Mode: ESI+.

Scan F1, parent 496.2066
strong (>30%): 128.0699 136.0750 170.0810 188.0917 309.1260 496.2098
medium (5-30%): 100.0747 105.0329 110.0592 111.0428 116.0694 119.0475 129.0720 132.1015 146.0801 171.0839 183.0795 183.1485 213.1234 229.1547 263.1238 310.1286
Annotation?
By mass alone: 146.0801 C6H12NO3+, 116.0694 C5H10NO2+. Elutes at 399 s.

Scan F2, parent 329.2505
strong (>30%): 112.0858 [C5H10N3+] 116.0688 [C5H10NO2+] 158.0925 [C6H12N3O2+] 175.1193 270.2064 [C15H28NO3+ loss of CH5N3] 329.2538 [precursor]
medium (5-30%): 98.0971 [C6H12N+] 105.0705 [C8H9+] 113.0689 [C5H9N2O+] 114.1020 [C5H12N3+] 115.0859 [C5H11N2O+] 120.0803 130.0650 [C9H8N+] 132.0780 155.1414 [C10H19O+] 159.0947 172.1703 [C10H22NO+] 178.0886 188.1422 [C13H18N+] 234.1488 253.0386 312.2249 [C16H30N3O3+ loss of NH3]
What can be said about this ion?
Ion C16H33N4O3+, likely [M+H]+ of C16H32N4O3; structure open. Class: Carboxylic acids and derivatives. Elutes at 418 s.
Structure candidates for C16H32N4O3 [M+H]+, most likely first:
  C10:0 N-Acyl Arginine, CCCCCCCCCC(=O)NC(CCCNC(=N)N)C(=O)O (in silico), p=11%
  not listed, p=89%

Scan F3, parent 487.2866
strong (>30%): 132.0801 [C9H10N+] 188.1433 [C13H18N+] 215.1390 [C10H19N2O3+] 245.1649 [C15H21N2O+] 273.1596 [C16H21N2O2+] 374.2072 487.2912 [precursor]
medium (5-30%): 116.0697 [C5H10NO2+] 189.1464 216.1411 229.1335 [C14H17N2O+] 246.1676 257.1290 274.1617 375.2112
weak (<5%): 105.0697 [C8H9+] 127.0862 [C6H11N2O+] 226.1555 272.1611
Identity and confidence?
Ion C26H39N4O5+, likely [M+H]+ of C26H38N4O5; structure open. Elutes at 387 s.

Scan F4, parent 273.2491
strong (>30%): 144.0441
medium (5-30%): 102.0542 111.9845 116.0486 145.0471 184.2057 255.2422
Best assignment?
Ion formula probably C15H33N2O2+. This scan alone may not settle the call. Elutes at 410 s.

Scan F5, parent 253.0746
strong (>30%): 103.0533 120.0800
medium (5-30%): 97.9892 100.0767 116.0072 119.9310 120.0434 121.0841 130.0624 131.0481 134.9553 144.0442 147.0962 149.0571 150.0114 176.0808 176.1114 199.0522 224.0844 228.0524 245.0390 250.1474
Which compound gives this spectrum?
By mass alone: 100.0767 C5H10NO+. Ranked ion formulas (unconfirmed): C10H13N4O2S+ (score 0.29, explains 56%). Elutes at 398 s.

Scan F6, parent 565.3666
strong (>30%): 116.0694 [C5H10NO2+] 120.0798 126.1011 126.1271 [C8H16N+] 143.1172 [C7H15N2O+] 147.1125 213.1236 214.1283 229.1537 233.1626 360.1905 561.2535
medium (5-30%): 136.0773 144.1188 170.0811 [C8H12NO3+] 209.1265 213.1579 234.1678 [C11H24NO4+] 327.2056 441.2178 487.1239 561.7554
Identity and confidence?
Ion formula probably C31H50N4NaO4+. Another ion of the same compound would help confirm this. Elutes at 426 s.

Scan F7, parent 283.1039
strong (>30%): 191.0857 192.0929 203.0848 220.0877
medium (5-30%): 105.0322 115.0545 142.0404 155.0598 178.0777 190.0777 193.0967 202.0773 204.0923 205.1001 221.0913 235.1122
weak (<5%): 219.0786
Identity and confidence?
Probably not a sample metabolite as such: calcium adduct ion, CaC13H23O2S+. Elutes at 402 s.

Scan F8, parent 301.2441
strong (>30%): 129.1019 [C6H13N2O+] 130.0858 [C6H12NO2+] 147.1123 [C6H15N2O2+]
medium (5-30%): 95.0842 [C7H11+] 105.0317 [C7H5O+] 112.0746 [C6H10NO+] 112.1115 [C7H14N+] 115.0526 [C9H7+] 131.0885 134.0445 134.9554 154.1591 [C10H20N+] 155.1425 [C10H19O+] 160.0389 174.0545 200.1635 [C11H22NO2+] 258.1497 301.2484 [precursor]
weak (<5%): 101.1045 144.0439 146.9940 233.9927
What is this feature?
Tentatively Lys-C10:0, CCCCCCCCCC(=O)NC(CCCCN)C(=O)O (C16H32N2O3, [M+H]+). This scan alone may not settle the call. Elutes at 411 s.
Structure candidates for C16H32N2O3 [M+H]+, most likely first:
  Lys-C10:0, CCCCCCCCCC(=O)NC(CCCCN)C(=O)O, p=64%
  not listed, p=36%

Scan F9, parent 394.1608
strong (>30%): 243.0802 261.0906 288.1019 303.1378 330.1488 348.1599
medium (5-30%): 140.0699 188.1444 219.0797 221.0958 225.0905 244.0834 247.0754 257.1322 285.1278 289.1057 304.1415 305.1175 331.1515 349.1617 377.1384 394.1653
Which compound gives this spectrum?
Ranked ion formulas (unconfirmed): C23H24NO5+ (score 0.34, explains 97%). Elutes at 419 s.

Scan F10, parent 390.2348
strong (>30%): 132.0802 [C9H10N+] 188.1436 [C13H18N+] 277.1540
medium (5-30%): 105.0694 [C8H9+] 120.0796 133.0841 189.1468 231.1502 [C14H19N2O+] 245.1647 [C15H21N2O+] 273.1605 [C16H21N2O2+] 278.1568 390.2387 [precursor]
weak (<5%): 130.0653 [C9H8N+] 143.0850 [C11H11+]
Annotation?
Ion formula probably C21H32N3O4+. Elutes at 395 s.

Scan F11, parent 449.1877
strong (>30%): 159.0440 [C10H7O2+] 215.1075 [C14H15O2+] 232.1332 [C14H18NO2+] 233.1187 250.1440 [C14H20NO3+] 372.1443 [C20H22NO6+ loss of C2H7NO2] 449.1942 [precursor]
medium (5-30%): 97.0269 [C5H5O2+] 102.0545 [C4H8NO2+] 105.0320 [C7H5O+] 107.0491 [C7H7O+] 116.0692 [C5H10NO2+] 120.0799 129.1010 [C6H13N2O+] 130.0865 [C6H12NO2+] 185.1642 [C10H21N2O+] 197.0926 208.0950 [C11H14NO3+] 216.1076 217.0795 [C8H13N2O5+] 234.1226 326.2427
What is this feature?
Ion formula probably C22H29N2O8+. Elutes at 394 s.
Structure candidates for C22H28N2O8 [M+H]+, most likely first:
  CC(=O)NC1CC(=O)OC1C(O)C(=O)NC(CC(C)C)C1Cc2cccc(O)c2C(=O)O1, p=26%
  not listed, p=74%

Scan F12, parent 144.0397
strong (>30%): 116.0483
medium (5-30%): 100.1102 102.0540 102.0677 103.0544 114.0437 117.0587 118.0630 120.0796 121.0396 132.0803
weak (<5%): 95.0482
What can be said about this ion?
Unassigned. Elutes at 417 s.

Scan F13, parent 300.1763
strong (>30%): 95.0849 [C7H11+] 97.0646 [C6H9O+] 97.0993 [C7H13+] 99.0062 [C4H3O3+] 105.0696 [C8H9+] 107.0861 [C8H11+] 109.0995 [C8H13+] 116.0329 [C4H6NO3+] 133.0601 140.1422 [C9H18N+] 149.1317 [C11H17+] 155.0354 167.1456 186.1477 [C10H20NO2+] 187.1538 220.0884 223.0202
medium (5-30%): 103.0542 [C8H7+] 134.9571 143.0853 [C11H11+] 174.0558 191.0897 [C8H15O5+]
Identity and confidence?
Ion formula probably C15H26NO5+. This scan alone may not settle the call. Elutes at 422 s.

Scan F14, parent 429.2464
strong (>30%): 158.0835 171.0920 [C11H11N2+] 227.1534 [C15H19N2+] 298.1759 316.1674
medium (5-30%): 105.0327 [C7H5O+] 130.0654 [C9H8N+] 132.0443 [C8H6NO+] 144.0433 [C9H6NO+] 144.0803 [C10H10N+] 147.0744 [C5H11N2O3+] 149.0216 [C8H5O3+] 181.0772 199.0854 [C12H11N2O+] 220.0898 228.1562 253.0793 294.1612 [C18H20N3O+] 299.1861 [C17H23N4O+] 312.1712 [C18H22N3O2+] 387.1659 429.2489 [precursor]
Which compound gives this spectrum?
Ion C23H33N4O4+, likely [M+H]+ of C23H32N4O4; structure open. This scan alone may not settle the call. Elutes at 396 s.

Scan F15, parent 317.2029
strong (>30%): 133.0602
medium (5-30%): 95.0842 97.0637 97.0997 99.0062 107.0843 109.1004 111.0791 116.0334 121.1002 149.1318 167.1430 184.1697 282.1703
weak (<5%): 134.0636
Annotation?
By mass alone: 97.0997 C7H13+. Ranked ion formulas (unconfirmed): C15H29N2O5+ (score 0.15, explains 94%). Elutes at 421 s.

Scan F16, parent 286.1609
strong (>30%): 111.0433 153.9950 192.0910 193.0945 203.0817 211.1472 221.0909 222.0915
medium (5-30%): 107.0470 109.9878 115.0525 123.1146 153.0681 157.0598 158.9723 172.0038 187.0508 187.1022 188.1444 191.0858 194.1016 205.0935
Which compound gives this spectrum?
Ion formula probably C14H24NO5+. This scan alone may not settle the call. Some main peaks are unassigned, so the spectrum may be mixed. Elutes at 408 s.

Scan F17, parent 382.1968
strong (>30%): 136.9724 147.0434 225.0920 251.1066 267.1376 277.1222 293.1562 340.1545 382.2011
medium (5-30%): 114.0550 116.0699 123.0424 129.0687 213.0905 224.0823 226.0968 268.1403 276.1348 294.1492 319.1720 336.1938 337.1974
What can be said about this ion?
Mass differences fit CH2O2 to 336.1938. By mass alone: 116.0699 C5H10NO2+, 114.0550 C5H8NO2+. Elutes at 409 s.

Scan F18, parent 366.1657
strong (>30%): 366.1692 [precursor]
medium (5-30%): 205.1024 [C16H13+] 224.0823 242.0820 [C14H12NO3+] 248.0816 249.0921 [C17H13O2+] 257.1039 267.1001 [C17H15O3+ loss of C5H9NO] 277.0858 [C18H13O3+ loss of C4H11NO] 307.1327 [C20H19O3+ loss of C2H5NO] 337.1429 [C21H21O4+ loss of CH3N]
weak (<5%): 221.0946 [C16H13O+] 231.0830 237.0888 [C16H13O2+] 239.1080 [C16H15O2+] 251.1054 [C17H15O2+] 265.0847 [C17H13O3+] 291.1367 [C20H19O2+ loss of C2H5NO2] 295.0964 [C18H15O4+ loss of C4H9N] 309.1500 [C20H21O3+ loss of C2H3NO] 310.1781 [C20H24NO2+ loss of C2O2] 338.1736 [C21H24NO3+ loss of CO]
What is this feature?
Ion formula probably C22H24NO4+. This scan alone may not settle the call. Elutes at 404 s.

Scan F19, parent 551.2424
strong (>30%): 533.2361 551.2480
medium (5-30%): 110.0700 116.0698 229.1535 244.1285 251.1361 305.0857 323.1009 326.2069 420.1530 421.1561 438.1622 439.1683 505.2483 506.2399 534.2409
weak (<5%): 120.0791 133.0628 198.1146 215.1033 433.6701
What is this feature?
Mass differences fit H2O to 533.2361. By mass alone: 116.0698 C5H10NO2+. Elutes at 402 s.

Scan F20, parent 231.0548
strong (>30%): 144.0438 [C9H6NO+ loss of C3H5NS]
medium (5-30%): 116.0487 [C8H6N+] 145.0471
Best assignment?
Tentatively 3-(4,5-dihydro-1,3-thiazole-2-carbonyl)-1H-indole, O=C(C1=NCCS1)c1c[nH]c2ccccc12 (C12H10N2OS, [M+H]+). Elutes at 420 s.
Structure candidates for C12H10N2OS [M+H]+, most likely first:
  3-(4,5-dihydro-1,3-thiazole-2-carbonyl)-1H-indole, O=C(C1=NCCS1)c1c[nH]c2ccccc12, p=55%
  not listed, p=45%

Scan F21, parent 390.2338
strong (>30%): 132.0798 [C9H10N+] 188.1431 [C13H18N+] 277.1550
medium (5-30%): 105.0688 [C8H9+] 120.0799 131.0722 133.0836 136.9744 189.1471 231.1495 [C14H19N2O+] 245.1648 [C15H21N2O+] 273.1594 [C16H21N2O2+] 278.1570 390.2368 [precursor]
weak (<5%): 140.0703 [C7H10NO2+]
Identity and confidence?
Ion formula probably C21H32N3O4+. Elutes at 416 s.

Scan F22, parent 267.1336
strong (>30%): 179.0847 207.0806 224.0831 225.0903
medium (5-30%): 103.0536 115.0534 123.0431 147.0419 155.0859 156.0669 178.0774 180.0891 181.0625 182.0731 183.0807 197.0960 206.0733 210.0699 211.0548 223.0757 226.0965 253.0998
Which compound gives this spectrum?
Probably not a sample metabolite as such: calcium adduct ion, CaC9H25NO5+. Elutes at 406 s.

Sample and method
Source: Photorhabdus or Xenorhabdus
Mass spectrometer: impact
Study design: A screen of 114 Photorhabdus and Xenorhabdus strains from Thailand, each extracted with methanol after growth in two different media. The aim is to profile the secondary metabolites of the strains.
Preparation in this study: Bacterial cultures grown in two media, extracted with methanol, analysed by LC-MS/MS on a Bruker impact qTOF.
Method: Bruker impact qTOF LC-MS/MS
Extract: methanol
Material: bacterial culture extract
Data set: PhotoXeno Thai screen
